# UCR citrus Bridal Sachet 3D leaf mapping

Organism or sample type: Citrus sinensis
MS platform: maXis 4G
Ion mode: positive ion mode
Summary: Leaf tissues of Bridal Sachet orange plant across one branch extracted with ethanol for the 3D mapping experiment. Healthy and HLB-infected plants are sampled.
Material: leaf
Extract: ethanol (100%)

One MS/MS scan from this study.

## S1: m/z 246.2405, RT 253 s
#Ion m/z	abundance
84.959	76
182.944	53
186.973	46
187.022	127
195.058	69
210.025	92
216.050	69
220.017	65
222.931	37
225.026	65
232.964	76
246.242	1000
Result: Tentative composition C14H32NO2+. A better scan would help confirm this.
